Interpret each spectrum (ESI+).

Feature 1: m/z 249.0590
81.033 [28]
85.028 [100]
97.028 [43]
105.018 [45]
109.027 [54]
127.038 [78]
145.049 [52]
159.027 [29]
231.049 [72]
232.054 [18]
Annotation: Formula candidates: C7H14NaO8+ (78% of fragment height); C8H10N4NaO4+ (77% of fragment height). Losses from the precursor: H2O to 231.049. Small ions: 105.018 C3H5O4+. tR 2.1 min.

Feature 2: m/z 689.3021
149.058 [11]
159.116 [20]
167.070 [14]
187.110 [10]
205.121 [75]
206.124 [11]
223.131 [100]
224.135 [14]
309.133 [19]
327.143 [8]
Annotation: Best ion formula, uncertain: C32H49O16+. Estimated probability 0.62. tR 1.9 min.
Assigned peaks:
  m/z 159.116 C12H15+
  m/z 167.070 C9H11O3+
  m/z 187.110 C13H15O+
  m/z 205.121 C13H17O2+
  m/z 223.131 C13H19O3+
  m/z 309.133 C16H21O6+
  m/z 327.143 C16H23O7+

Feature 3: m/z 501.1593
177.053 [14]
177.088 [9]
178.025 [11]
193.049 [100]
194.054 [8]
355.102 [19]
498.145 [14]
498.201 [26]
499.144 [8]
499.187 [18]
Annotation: C22H29O13+; most likely C22H28O13 as [M+H]+. No structure assigned. Estimated probability 0.80. tR 1.7 min.
Ranked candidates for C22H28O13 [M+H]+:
  Cc1cc(=O)c2c(O)cc(OC3OC(C)C(OC4OC(CO)C(O)C(O)C4O)C(O)C3O)cc2o1, p=7%
  COc1cc(OC2OC(COC3OC(C)C(O)C(O)C3O)C(O)C(O)C2O)c2oc(=O)ccc2c1, p=3%
  not listed, p=90%
Assigned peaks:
  m/z 177.053 C10H9O3+
  m/z 193.049 C10H9O4+
  m/z 355.102 C16H19O9+

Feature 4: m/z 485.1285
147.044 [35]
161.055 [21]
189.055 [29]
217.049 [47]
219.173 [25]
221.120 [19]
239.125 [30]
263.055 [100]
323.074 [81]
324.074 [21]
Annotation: Best ion formula, uncertain: C21H25O13+. A better scan would help confirm this. Estimated probability 0.80. tR 1.8 min.
Assigned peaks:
  m/z 147.044 C9H7O2+
  m/z 189.055 C11H9O3+
  m/z 217.049 C12H9O4+
  m/z 263.055 C13H11O6+
  m/z 323.074 C15H15O8+

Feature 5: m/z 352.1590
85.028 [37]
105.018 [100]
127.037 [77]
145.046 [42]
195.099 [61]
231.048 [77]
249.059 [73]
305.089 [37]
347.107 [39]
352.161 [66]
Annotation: Best ion formula, uncertain: C14H26NO9+. A better scan would help confirm this. Some main peaks are unassigned, so the spectrum may be mixed. tR 2.1 min.

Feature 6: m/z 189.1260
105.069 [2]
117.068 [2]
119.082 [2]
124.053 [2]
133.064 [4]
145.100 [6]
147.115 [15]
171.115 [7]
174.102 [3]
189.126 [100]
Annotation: Ion formula C13H17O+; adduct and structure open. A better scan would help confirm this. tR 1.9 min.

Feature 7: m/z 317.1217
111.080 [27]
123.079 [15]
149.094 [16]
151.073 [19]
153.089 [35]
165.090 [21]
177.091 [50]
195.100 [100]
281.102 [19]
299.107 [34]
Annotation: Formula candidates: C12H22NaO8+ (84% of fragment height). Losses from the precursor: 2 H2O to 281.102. tR 2.1 min.

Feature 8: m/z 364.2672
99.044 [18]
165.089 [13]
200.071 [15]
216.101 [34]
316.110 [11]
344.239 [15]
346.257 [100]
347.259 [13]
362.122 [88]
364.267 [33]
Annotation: Best ion formula, uncertain: C18H38NO6+. A better scan would help confirm this. tR 1.7 min.

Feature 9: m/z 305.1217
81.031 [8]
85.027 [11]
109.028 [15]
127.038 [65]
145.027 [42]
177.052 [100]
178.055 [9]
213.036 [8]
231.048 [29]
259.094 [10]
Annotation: Best ion formula, uncertain: C13H21O8+. A better scan would help confirm this. Estimated probability 0.79. tR 1.8 min.
Assigned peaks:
  m/z 85.027 C4H5O2+
  m/z 109.028 C6H5O2+
  m/z 127.038 C6H7O3+
  m/z 145.027 C9H5O2+
  m/z 231.048 C9H11O7+

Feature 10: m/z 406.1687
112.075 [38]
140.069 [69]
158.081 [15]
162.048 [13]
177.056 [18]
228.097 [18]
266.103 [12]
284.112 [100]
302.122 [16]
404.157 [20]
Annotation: Best ion formula, uncertain: C15H29NNaO10+. Another ion of the same compound would help confirm this. Estimated probability 0.75. tR 1.8 min.
Assigned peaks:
  m/z 112.075 C6H10NO+
  m/z 158.081 C7H12NO3+
  m/z 177.056 C10H9O3+
  m/z 266.103 C13H16NO5+

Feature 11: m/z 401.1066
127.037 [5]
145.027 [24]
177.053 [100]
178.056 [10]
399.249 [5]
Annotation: Best ion formula, uncertain: C17H21O11+. A better scan would help confirm this. Some main peaks are unassigned, so the spectrum may be mixed. tR 1.8 min.

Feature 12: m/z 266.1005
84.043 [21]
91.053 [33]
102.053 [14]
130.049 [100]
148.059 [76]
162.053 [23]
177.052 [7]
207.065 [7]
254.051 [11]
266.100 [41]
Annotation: [M+H]+ of C13H15NO5, probably N-Phenylacetylglutamic acid, O=C(O)CCC(NC(=O)Cc1ccccc1)C(=O)O. Estimated probability 0.81. tR 1.9 min.
Ranked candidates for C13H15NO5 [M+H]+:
  N-Phenylacetylglutamic acid, O=C(O)CCC(NC(=O)Cc1ccccc1)C(=O)O, p=81%
  not listed, p=19%
Assigned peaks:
  m/z 84.043 C4H6NO+
  m/z 130.049 C5H8NO3+
  m/z 148.059 C5H10NO4+ from *NC(CCC(=O)O)C(=O)O
  m/z 207.065 C11H11O4+
  m/z 266.100 C13H16NO5+ (precursor)

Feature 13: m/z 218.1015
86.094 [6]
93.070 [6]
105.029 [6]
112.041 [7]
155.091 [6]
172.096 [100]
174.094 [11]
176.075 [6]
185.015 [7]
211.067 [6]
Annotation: Best ion formula, uncertain: C9H16NO5+. Estimated probability 0.59. tR 1.8 min.
Assigned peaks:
  m/z 93.070 C7H9+
  m/z 172.096 C8H14NO3+

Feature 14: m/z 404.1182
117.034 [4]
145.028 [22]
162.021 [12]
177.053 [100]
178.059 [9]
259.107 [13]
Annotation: Ion formula C16H22NO11+; adduct and structure open. Another ion of the same compound would help confirm this. Some main peaks are unassigned, so the spectrum may be mixed. tR 1.7 min.

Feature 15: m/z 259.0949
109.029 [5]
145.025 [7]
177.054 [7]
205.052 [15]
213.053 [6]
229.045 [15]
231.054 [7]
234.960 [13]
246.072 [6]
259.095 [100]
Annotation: Ion formula C15H15O4+; adduct and structure open. A better scan would help confirm this. tR 1.8 min.

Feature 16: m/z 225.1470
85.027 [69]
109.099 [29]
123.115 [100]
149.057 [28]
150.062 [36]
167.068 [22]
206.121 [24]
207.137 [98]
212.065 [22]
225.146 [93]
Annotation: Losses from the precursor: H2O to 207.137. tR 1.9 min.

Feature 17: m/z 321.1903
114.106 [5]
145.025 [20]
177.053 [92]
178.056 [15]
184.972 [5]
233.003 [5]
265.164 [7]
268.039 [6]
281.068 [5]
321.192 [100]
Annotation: C16H25N4O3+; most likely C16H24N4O3 as [M+H]+. No structure assigned. A better scan would help confirm this. Estimated probability 0.80. tR 1.9 min.
Ranked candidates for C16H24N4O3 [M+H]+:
  COc1cc(C=CC(=O)NCCCCCNC(=N)N)ccc1O (in silico), p=16%
  not listed, p=84%
Assigned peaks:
  m/z 177.053 C10H9O3+
  m/z 265.164 C13H21N4O2+
  m/z 321.192 C16H25N4O3+ (precursor)

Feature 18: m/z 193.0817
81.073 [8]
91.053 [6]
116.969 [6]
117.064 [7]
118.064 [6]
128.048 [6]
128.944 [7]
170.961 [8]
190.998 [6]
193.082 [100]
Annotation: Best ion formula, uncertain: C9H14NaO3+. A better scan would help confirm this. tR 2.0 min.

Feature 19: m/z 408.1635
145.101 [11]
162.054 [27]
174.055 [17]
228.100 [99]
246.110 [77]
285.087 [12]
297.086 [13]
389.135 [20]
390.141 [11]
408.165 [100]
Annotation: C20H26NO8+; most likely C20H25NO8 as [M+H]+. No structure assigned. A better scan would help confirm this. Estimated probability 0.85. tR 2.0 min.
Assigned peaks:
  m/z 145.101 C11H13+
  m/z 162.054 C9H8NO2+
  m/z 174.055 C10H8NO2+
  m/z 228.100 C14H14NO2+
  m/z 408.165 C20H26NO8+ (precursor)

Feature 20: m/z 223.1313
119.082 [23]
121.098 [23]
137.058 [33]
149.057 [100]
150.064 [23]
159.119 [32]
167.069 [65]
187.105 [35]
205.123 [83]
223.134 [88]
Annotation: Ion formula C13H19O3+; adduct and structure open. A better scan would help confirm this. Some main peaks are unassigned, so the spectrum may be mixed. tR 1.9 min.

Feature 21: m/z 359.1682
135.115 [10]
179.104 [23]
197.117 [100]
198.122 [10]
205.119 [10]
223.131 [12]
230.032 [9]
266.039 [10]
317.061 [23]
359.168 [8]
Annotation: Best ion formula, uncertain: C17H27O8+. A better scan would help confirm this. Estimated probability 0.71. tR 1.9 min.
Assigned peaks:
  m/z 135.115 C10H15+
  m/z 197.117 C11H17O3+
  m/z 223.131 C13H19O3+
  m/z 359.168 C17H27O8+ (precursor)

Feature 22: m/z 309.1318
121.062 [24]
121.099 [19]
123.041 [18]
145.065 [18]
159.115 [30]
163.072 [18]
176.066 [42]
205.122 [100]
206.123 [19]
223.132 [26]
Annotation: Ion formula C16H21O6+; adduct and structure open. A better scan would help confirm this. Some main peaks are unassigned, so the spectrum may be mixed. tR 1.9 min.

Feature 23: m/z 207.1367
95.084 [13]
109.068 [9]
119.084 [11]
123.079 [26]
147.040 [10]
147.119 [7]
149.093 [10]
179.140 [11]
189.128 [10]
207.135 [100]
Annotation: Not annotated. tR 1.9 min.

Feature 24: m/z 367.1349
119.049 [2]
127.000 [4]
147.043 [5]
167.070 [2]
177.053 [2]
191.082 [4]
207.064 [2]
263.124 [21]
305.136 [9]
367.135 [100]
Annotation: Best ion formula, uncertain: C16H24NaO8+. A better scan would help confirm this. Estimated probability 0.82. tR 1.9 min.
Assigned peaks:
  m/z 119.049 C8H7O+
  m/z 127.000 C3H4NaO4+
  m/z 167.070 C9H11O3+
  m/z 263.124 C13H20NaO4+
  m/z 305.136 C15H22NaO5+
  m/z 367.135 C16H24NaO8+ (precursor)

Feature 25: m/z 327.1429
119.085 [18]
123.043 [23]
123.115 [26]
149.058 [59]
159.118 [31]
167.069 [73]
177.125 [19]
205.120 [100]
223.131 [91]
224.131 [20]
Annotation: Best ion formula, uncertain: C16H23O7+. Estimated probability 0.74. tR 1.9 min.
Assigned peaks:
  m/z 119.085 C9H11+
  m/z 123.043 C7H7O2+
  m/z 123.115 C9H15+
  m/z 159.118 C12H15+
  m/z 167.069 C9H11O3+
  m/z 223.131 C13H19O3+

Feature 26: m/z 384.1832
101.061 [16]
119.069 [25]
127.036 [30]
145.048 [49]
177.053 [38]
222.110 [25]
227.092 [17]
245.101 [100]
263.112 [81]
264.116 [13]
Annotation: Best ion formula, uncertain: C15H30NO10+. Another ion of the same compound would help confirm this. Estimated probability 0.62. tR 1.7 min.
Assigned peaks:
  m/z 101.061 C5H9O2+
  m/z 119.069 C5H11O3+
  m/z 145.048 C6H9O4+
  m/z 177.053 C10H9O3+
  m/z 263.112 C11H19O7+

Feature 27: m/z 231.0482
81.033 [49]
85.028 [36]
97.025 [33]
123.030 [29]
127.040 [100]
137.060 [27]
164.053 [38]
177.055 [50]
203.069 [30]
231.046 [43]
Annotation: Best ion formula, uncertain: C9H11O7+. This spectrum alone may not be enough to confirm it. tR 1.8 min.

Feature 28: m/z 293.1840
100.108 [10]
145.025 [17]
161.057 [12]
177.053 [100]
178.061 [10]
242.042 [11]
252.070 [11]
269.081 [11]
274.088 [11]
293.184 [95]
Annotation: C16H25N2O3+; most likely C16H24N2O3 as [M+H]+. No structure assigned. A better scan would help confirm this. Estimated probability 0.72. tR 2.0 min.
Ranked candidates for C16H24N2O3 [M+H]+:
  COc1cc(C=CC(=O)NCCCCCCN)ccc1O (in silico), p=11%
  CNCCCCCNC(=O)C=Cc1ccc(O)c(OC)c1 (in silico), p=4%
  not listed, p=85%
Assigned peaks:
  m/z 177.053 C10H9O3+
  m/z 293.184 C16H25N2O3+ (precursor)

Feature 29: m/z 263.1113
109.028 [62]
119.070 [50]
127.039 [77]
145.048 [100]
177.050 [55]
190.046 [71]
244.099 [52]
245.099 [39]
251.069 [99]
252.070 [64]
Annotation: Best ion formula, uncertain: C11H19O7+. tR 1.8 min.

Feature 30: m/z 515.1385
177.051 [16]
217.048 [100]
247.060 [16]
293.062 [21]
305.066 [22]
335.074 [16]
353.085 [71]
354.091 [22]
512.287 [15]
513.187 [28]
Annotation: Losses from the precursor: C6H10O5 to 353.085, C6H12O6 to 335.074. tR 1.9 min.

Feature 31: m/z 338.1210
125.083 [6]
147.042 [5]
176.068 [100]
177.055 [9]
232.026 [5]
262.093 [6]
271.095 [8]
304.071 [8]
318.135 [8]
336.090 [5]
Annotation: Best ion formula, uncertain: C16H20NO7+. A better scan would help confirm this. Estimated probability 0.87. tR 1.8 min.
Assigned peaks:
  m/z 177.055 C10H9O3+
  m/z 262.093 C10H16NO7+

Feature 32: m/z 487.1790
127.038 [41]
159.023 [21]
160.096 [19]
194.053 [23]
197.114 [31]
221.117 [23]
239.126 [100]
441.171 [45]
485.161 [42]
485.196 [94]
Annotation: Best ion formula, uncertain: C22H31O12+. tR 2.0 min.

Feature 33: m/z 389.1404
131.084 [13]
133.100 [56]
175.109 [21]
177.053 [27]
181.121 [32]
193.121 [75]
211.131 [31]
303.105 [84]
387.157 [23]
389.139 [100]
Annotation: C15H26NaO10+; most likely C15H26O10 as [M+Na]+. No structure assigned. A better scan would help confirm this. Estimated probability 0.76. tR 1.8 min.
Assigned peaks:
  m/z 175.109 C10H16NaO+
  m/z 193.121 C12H17O2+
  m/z 389.139 C15H26NaO10+ (precursor)

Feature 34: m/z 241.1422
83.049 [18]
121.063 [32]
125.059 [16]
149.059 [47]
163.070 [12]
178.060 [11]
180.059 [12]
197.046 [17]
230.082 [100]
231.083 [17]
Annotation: Unknown. tR 2.0 min.

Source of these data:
Species: Citrus sinensis
Instrument: maXis 4G
Preparation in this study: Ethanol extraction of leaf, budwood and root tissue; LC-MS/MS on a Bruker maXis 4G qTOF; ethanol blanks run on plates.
This injection: disease rating: 2; setting: orchard grove; extract: ethanol; genotype: rootstock Sour Orange; health: Survivor; material: Leaf; strain: Parson Brown scion
Dataset: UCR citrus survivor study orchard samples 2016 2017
